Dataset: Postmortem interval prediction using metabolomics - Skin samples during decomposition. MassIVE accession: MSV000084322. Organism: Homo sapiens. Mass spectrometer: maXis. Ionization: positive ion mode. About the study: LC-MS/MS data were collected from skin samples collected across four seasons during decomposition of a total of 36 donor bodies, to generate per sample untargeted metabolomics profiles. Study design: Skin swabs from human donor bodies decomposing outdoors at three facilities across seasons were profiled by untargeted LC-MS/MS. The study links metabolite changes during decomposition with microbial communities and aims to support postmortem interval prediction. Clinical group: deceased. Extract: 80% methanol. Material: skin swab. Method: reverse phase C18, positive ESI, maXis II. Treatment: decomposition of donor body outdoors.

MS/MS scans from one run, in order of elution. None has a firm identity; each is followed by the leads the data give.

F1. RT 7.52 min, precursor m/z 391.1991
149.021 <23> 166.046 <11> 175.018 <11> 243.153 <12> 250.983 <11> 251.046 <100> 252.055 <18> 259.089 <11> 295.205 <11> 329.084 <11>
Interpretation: Tentatively Isodecyl diphenyl phosphate, CC(C)CCCCCCCOP(=O)(Oc1ccccc1)Oc1ccccc1 (C22H31O4P, [M+H]+).
Possible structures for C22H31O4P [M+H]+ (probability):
Isodecyl diphenyl phosphate, CC(C)CCCCCCCOP(=O)(Oc1ccccc1)Oc1ccccc1: 59%
none of these: 41%
Peaks:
295.205 C21H27O+
251.046 C12H12O4P+

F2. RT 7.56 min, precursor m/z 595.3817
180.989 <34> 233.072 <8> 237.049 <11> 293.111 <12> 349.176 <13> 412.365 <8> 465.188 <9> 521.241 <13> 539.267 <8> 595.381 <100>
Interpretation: Best ion formula, uncertain: C31H56NaO9+. Another ion of the same compound would help confirm this.

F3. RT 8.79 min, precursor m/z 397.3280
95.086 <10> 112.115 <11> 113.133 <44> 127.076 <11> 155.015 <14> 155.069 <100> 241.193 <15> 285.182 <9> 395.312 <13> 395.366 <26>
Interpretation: Small ions: 113.133 C8H17+. Ranked ion formulas (unconfirmed): C24H45O4+ 0.27.
